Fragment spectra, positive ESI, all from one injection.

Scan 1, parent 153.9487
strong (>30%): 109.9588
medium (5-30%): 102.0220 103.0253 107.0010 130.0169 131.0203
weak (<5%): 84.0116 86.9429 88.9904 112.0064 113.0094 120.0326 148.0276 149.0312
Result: Reads as inorganic or metal-containing ion. Estimated probability 0.80. RT 0.6 min.

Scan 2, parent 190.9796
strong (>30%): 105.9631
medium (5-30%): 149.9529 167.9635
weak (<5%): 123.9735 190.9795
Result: Reads as inorganic or metal-containing ion. Estimated probability 0.80. RT 0.6 min.

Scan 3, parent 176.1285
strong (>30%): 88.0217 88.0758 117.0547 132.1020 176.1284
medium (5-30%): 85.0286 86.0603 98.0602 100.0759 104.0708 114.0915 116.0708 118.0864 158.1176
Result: Likely formula C8H17NO3 ([M+H]+, ion C8H18NO3+). Estimated probability 0.77. RT 0.7 min.
Peaks:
  85.0286 C4H5O2+ loss of C4H13NO
  86.0603 C4H8NO+ loss of C4H10O2
  88.0758 C4H10NO+ loss of C4H8O2
  98.0602 C5H8NO+ loss of C3H10O2
  100.0759 C5H10NO+ loss of C3H8O2
  104.0708 C4H10NO2+ loss of C4H8O
  114.0915 C6H12NO+ loss of C2H6O2
  116.0708 C5H10NO2+ loss of C3H8O
  117.0547 C5H9O3+ loss of C3H9N
  118.0864 C5H12NO2+ loss of C3H6O
  132.1020 C6H14NO2+ loss of C2H4O
  158.1176 C8H16NO2+ loss of H2O
  176.1284 C8H18NO3+ precursor

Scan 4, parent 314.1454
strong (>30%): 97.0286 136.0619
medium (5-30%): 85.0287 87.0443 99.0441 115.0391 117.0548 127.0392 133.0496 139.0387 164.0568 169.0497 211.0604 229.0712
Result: Likely formula C11H20O9 ([M+NH4]+, ion C11H24NO9+). Likely class: Organooxygen compounds. Estimated probability 0.94. RT 0.9 min.
Peaks:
  85.0287 C4H5O2+
  87.0443 C4H7O2+
  97.0286 C5H5O2+
  99.0441 C5H7O2+
  115.0391 C5H7O3+
  117.0548 C5H9O3+
  127.0392 C6H7O3+
  133.0496 C5H9O4+
  139.0387 C7H7O3+
  169.0497 C8H9O4+
  211.0604 C10H11O5+
  229.0712 C10H13O6+ loss of CH11NO3

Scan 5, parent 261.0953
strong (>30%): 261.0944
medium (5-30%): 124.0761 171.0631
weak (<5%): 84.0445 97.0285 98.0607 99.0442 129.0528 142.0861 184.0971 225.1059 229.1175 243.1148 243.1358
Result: Neutral losses: C5H8O4 to 129.0528. By mass alone: 142.0861 C7H12NO2+, 124.0761 C7H10NO+, 99.0442 C5H7O2+, 97.0285 C5H5O2+, 84.0445 C4H6NO+. RT 0.9 min.

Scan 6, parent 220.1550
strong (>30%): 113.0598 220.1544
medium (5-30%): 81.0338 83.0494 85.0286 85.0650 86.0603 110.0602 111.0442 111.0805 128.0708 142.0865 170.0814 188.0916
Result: Likely formula C10H18O4 ([M+NH4]+, ion C10H22NO4+). Estimated probability 0.86. RT 1.0 min.
Peaks:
  81.0338 C5H5O+
  83.0494 C5H7O+
  85.0286 C4H5O2+
  85.0650 C5H9O+
  111.0442 C6H7O2+
  111.0805 C7H11O+
  113.0598 C6H9O2+
  220.1544 C10H22NO4+ precursor

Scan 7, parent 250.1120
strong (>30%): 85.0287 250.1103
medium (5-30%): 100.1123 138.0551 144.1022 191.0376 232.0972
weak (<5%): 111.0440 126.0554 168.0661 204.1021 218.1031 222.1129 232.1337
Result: Tentative composition C10H20NO4S+. Estimated probability 0.73. RT 1.3 min.
Peaks:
  85.0287 C4H5O2+
  100.1123 C6H14N+
  138.0551 C7H8NO2+
  144.1022 C7H14NO2+
  191.0376 C7H11O4S+ loss of C3H9N
  250.1103 C10H20NO4S+ precursor

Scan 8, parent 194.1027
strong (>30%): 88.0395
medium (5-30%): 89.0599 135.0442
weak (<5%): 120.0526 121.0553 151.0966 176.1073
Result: [M+H]+ of C7H15NO5; best candidate, uncertain: 2-[2-(2-hydroxyethoxy)ethoxy]ethyl carbamate, NC(=O)OCCOCCOCCO. Likely class: Carboxylic acids and derivatives. Estimated probability 0.59. RT 1.4 min.
Peaks:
  88.0395 C3H6NO2+
  89.0599 C4H9O2+
Ranked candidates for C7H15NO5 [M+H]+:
  2-[2-(2-hydroxyethoxy)ethoxy]ethyl carbamate, NC(=O)OCCOCCOCCO (0.59)
  not listed (0.41)

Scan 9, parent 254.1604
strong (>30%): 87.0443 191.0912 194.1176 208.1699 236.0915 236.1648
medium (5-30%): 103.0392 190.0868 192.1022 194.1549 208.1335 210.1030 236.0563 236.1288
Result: Tentative composition C10H24NO6+. This spectrum alone may not be enough to confirm it. RT 1.5 min.

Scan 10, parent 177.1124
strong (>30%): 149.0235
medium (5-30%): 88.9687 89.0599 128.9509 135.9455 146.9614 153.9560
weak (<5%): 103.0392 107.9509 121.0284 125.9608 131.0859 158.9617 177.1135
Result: Likely formula C8H16O4 ([M+H]+, ion C8H17O4+). Much of the strong signal is not assigned to this ion. RT 1.7 min.

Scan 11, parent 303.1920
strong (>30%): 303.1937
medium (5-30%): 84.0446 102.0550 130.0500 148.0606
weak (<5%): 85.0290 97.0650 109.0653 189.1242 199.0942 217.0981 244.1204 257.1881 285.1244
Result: By mass alone: 148.0606 C5H10NO4+, 130.0500 C5H8NO3+, 109.0653 C7H9O+, 102.0550 C4H8NO2+, 97.0650 C6H9O+, 85.0290 C4H5O2+, 84.0446 C4H6NO+. RT 2.0 min.

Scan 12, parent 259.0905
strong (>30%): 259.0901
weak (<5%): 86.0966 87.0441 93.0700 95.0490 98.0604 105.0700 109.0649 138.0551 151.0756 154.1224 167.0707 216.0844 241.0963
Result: Neutral losses: HNCO to 216.0844. By mass alone: 105.0700 C8H9+, 98.0604 C5H8NO+, 95.0490 C6H7O+, 93.0700 C7H9+, 87.0441 C4H7O2+. RT 2.0 min.

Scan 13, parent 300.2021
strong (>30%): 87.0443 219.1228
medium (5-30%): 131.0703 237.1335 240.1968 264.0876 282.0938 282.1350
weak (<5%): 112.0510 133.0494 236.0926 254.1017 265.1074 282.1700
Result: Likely formula C12H26O7 ([M+NH4]+, ion C12H30NO7+). This scan alone may not settle the call. Estimated probability 0.87. RT 2.2 min.
Peaks:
  87.0443 C4H7O2+
  131.0703 C6H11O3+
  133.0494 C5H9O4+
  219.1228 C10H19O5+ loss of C2H11NO2
  237.1335 C10H21O6+ loss of C2H9NO

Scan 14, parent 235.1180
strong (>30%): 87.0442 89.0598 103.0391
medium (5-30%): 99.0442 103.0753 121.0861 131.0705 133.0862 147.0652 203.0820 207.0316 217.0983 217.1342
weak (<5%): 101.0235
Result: Likely formula C10H18O6 ([M+H]+, ion C10H19O6+). Estimated probability 0.83. RT 2.3 min.
Peaks:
  87.0442 C4H7O2+
  89.0598 C4H9O2+
  99.0442 C5H7O2+
  101.0235 C4H5O3+
  103.0391 C4H7O3+
  103.0753 C5H11O2+
  121.0861 C5H13O3+
  131.0705 C6H11O3+
  133.0862 C6H13O3+
  147.0652 C6H11O4+ loss of C4H8O2

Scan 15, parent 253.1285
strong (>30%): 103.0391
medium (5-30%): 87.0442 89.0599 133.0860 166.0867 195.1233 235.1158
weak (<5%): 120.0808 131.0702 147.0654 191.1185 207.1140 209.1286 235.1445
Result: [M+H]+ of C10H20O7; best candidate, uncertain: O=C(CO)OCCOCCOCCOCCO. Estimated probability 0.52. RT 2.4 min.
Peaks:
  87.0442 C4H7O2+
  89.0599 C4H9O2+
  103.0391 C4H7O3+
  133.0860 C6H13O3+
  195.1233 C8H19O5+ loss of C2H2O2
Ranked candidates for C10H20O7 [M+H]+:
  O=C(CO)OCCOCCOCCOCCO (0.52)
  not listed (0.48)

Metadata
Source given for the study: environmental samples
Acquired on: Q Exactive
Preparation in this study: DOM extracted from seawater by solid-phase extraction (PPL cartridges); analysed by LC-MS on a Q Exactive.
Sample: method: Q Exactive LC-MS; material: coral reef seawater dissolved organic matter; setting: coral reef; extract: solid-phase extraction (PPL)
Title: DOM - Curacao Coral Reef
